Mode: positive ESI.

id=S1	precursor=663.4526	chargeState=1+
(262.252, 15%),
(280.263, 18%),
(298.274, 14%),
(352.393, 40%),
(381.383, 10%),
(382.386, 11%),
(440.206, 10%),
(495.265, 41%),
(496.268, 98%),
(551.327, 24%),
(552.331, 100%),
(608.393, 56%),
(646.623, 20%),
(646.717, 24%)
The ion is C42H64O4P+. Some main peaks are unassigned, so the spectrum may be mixed. Elutes at 33.9 min.

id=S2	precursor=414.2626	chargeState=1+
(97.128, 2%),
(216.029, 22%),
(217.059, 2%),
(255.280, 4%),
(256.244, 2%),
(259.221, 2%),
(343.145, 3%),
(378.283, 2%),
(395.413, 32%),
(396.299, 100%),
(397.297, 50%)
The ion is C25H36NO4+. This scan alone may not settle the call. Some main peaks are unassigned, so the spectrum may be mixed. Elutes at 33.9 min.

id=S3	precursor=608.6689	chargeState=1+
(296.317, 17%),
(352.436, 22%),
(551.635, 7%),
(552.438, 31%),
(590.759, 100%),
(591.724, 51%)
Likely inorganic or metal-containing ion. This scan alone may not settle the call. Elutes at 34.0 min.

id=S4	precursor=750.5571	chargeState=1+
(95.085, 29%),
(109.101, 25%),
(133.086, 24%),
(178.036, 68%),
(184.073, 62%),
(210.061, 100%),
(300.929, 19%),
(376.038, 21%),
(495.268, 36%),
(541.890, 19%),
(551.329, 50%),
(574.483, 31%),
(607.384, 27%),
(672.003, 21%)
By mass alone: 133.086 C6H13O3+, 109.101 C8H13+, 95.085 C7H11+. Possible markers: 133.086 (polyethylene glycol unit). Formula: undetermined. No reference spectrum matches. Elutes at 33.8 min.

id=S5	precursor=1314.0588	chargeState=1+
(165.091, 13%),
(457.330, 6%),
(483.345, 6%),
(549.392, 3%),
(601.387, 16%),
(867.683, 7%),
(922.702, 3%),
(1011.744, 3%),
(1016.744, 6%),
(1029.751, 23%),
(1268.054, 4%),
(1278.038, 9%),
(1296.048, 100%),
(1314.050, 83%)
Mass differences fit H2O to 1296.048. By mass alone: 165.091 C10H13O2+. Formula: undetermined. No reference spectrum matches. Elutes at 33.9 min.

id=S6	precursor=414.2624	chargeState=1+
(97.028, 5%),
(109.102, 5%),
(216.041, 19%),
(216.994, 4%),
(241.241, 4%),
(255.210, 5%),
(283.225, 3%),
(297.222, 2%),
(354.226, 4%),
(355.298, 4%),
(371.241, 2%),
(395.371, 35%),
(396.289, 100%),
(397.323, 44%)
The ion is C25H36NO4+. This scan alone may not settle the call. Some main peaks are unassigned, so the spectrum may be mixed. Elutes at 33.7 min.

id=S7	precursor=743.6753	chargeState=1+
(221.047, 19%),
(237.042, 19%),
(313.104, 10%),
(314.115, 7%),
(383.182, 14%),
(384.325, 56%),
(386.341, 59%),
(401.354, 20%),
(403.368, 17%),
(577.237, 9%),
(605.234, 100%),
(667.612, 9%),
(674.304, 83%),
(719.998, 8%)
Ion formula probably C49H88N2NaO+. This scan alone may not settle the call. Elutes at 33.7 min.

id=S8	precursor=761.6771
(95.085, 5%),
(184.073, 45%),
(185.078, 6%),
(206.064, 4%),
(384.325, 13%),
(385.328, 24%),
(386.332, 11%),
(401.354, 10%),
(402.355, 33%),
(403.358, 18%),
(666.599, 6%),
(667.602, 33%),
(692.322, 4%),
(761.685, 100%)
By mass alone: 95.085 C7H11+. Formula: undetermined. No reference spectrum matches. Elutes at 33.9 min.

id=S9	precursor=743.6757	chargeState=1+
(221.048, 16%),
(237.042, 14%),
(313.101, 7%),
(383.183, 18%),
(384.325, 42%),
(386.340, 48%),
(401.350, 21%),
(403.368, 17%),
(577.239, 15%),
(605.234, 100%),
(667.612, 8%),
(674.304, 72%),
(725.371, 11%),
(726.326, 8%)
Formula: undetermined. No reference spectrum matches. Elutes at 34.0 min.

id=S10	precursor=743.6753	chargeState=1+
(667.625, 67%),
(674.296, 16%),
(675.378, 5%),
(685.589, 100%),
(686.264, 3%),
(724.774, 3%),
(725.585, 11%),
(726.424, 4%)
Ion formula probably C49H88N2NaO+. This scan alone may not settle the call. Some main peaks are unassigned, so the spectrum may be mixed. Elutes at 33.7 min.

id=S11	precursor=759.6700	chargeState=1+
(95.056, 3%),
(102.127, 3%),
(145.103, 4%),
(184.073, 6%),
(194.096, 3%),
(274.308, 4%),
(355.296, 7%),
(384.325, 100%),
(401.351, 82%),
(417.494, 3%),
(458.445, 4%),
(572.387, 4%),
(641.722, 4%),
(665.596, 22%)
Tentative formulas, best first: C44H92N2O5P+, score 0.21. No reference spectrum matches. Elutes at 33.7 min.

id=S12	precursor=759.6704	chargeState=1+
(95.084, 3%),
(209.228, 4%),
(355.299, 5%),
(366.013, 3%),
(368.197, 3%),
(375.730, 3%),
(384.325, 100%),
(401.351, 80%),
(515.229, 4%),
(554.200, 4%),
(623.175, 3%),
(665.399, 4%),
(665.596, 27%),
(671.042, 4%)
Tentative formulas, best first: C44H92N2O5P+, score 0.20. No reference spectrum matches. Elutes at 33.9 min.

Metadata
Source given for the study: soil microbial community
MS platform: LTQ Orbitrap Velos Pro
Preparation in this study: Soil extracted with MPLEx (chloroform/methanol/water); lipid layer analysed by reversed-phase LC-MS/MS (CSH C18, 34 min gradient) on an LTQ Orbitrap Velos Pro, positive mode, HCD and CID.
This injection: time: 30 min after wet-up; material: arid grassland soil; treatment: rewetting with water to 19% gravimetric water; method: LC-MS/MS positive mode, reversed-phase lipidomics
Dataset: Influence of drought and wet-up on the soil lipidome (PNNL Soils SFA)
